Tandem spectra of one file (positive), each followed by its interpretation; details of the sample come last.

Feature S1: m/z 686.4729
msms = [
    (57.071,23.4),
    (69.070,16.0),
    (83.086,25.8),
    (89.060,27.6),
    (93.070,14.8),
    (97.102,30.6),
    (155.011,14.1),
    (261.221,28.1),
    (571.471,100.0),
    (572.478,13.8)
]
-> Assigned ions: 261.221 C18H29O+, 97.102 C7H13+, 83.086 C6H11+. Tentative composition C37H69NO8P+. (p = 0.58). It comes off at 5.7 min.

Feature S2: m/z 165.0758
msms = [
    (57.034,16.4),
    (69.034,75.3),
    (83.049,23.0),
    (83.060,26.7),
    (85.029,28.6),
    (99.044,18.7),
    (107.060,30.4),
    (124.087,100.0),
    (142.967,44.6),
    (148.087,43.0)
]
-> Fragments: 99.044 C5H7O2+, 85.029 C4H5O2+, 83.049 C5H7O+, 69.034 C4H5O+. Ion C6H13O5+, likely [M+H]+ of C6H12O5; structure open. It comes off at 6.2 min.

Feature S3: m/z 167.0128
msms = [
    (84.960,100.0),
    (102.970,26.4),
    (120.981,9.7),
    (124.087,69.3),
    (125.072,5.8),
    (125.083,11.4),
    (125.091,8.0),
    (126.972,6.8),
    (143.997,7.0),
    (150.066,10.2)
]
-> Reads as inorganic or metal-containing ion. (p = 0.80). It comes off at 6.0 min.

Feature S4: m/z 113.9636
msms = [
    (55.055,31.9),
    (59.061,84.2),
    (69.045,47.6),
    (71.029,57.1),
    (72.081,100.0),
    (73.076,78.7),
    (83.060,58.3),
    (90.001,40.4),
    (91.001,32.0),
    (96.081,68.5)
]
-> Unassigned. It comes off at 5.5 min.

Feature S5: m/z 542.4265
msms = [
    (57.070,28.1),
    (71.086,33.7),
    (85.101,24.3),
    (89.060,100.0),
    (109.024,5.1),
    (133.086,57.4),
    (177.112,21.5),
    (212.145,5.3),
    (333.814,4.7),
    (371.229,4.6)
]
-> Main product ions: 133.086 C6H13O3+, 89.060 C4H9O2+, 71.086 C5H11+. [M+NH4]+ of C27H56O9; a weak lead is CCCCCCCCCCCOCCOCCOCCOCCOCCOCCOCCOCCO or something close to it. (p = 0.52). It comes off at 5.3 min.
Chance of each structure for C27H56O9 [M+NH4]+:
- CCCCCCCCCCCOCCOCCOCCOCCOCCOCCOCCOCCO: 0.36
- something else: 0.64

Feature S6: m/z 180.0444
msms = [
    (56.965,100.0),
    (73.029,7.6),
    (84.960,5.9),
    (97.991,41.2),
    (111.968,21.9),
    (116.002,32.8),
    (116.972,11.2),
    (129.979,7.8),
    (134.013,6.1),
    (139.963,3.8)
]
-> Reads as calcium adduct ion (CaC6H10N3O+). (p = 0.52). It comes off at 6.3 min.

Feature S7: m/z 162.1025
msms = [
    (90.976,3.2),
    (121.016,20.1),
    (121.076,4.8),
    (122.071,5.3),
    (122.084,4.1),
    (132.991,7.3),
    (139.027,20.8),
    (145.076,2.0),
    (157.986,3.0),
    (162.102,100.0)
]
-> Tentative composition C9H12N3+. The call may need more than this one scan. It comes off at 5.8 min.

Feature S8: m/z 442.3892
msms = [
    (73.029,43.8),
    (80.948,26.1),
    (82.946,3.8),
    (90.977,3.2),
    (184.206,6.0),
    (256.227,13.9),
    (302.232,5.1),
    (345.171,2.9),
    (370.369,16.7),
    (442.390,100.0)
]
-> Tentative composition C26H52NO4+. This scan alone may not settle the call. (p = 0.80). It comes off at 5.4 min.

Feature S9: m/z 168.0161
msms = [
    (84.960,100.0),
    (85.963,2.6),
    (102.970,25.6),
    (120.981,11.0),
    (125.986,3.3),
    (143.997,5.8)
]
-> Reads as inorganic or metal-containing ion. (p = 0.80). It comes off at 6.2 min.

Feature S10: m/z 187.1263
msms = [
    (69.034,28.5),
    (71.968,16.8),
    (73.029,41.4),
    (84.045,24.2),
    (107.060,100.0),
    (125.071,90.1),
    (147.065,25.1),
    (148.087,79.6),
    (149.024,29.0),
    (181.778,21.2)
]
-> Composition C9H19N2S+; not identified further. This scan alone may not settle the call. Some main peaks are unassigned, so the spectrum may be mixed. It comes off at 5.0 min.

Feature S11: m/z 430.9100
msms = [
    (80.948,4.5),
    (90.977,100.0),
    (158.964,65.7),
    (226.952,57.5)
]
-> Reads as inorganic or metal-containing ion. (p = 0.80). It comes off at 5.8 min.

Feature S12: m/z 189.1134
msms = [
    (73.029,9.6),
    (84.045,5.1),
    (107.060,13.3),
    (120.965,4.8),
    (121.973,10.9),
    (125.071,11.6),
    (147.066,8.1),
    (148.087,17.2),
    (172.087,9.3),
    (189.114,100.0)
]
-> Precursor loses NH3 to 172.087. Composition C10H13N4+; not identified further. It comes off at 5.3 min.

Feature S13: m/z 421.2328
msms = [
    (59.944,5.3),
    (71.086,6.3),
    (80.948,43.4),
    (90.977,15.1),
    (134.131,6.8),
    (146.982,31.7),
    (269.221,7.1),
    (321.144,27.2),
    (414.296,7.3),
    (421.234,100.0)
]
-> Fragments: 321.144 C12H27NaO6P+, 146.982 C2H5NaO4P+. Tentative composition C18H39NaO7P+. It comes off at 5.3 min.

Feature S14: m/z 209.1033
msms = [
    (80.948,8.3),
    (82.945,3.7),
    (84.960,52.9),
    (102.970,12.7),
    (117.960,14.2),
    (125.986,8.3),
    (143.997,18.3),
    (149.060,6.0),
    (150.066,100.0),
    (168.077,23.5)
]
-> Tentative composition C9H13N4O2+. This ion alone may not settle the call. (p = 0.69). It comes off at 6.1 min.

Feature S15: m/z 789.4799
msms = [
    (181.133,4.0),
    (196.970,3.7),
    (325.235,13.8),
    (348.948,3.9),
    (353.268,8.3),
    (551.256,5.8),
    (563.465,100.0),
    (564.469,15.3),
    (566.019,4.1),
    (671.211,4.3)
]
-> Probably SQDG 30:0, C39H74O12S, as [M+Na]+. This ion alone may not settle the call. (p = 0.74). It comes off at 5.4 min.

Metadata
Acquired on: Q Exactive
Method: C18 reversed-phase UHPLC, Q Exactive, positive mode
Run type: blank
Study: EMP 500 Metabolomics
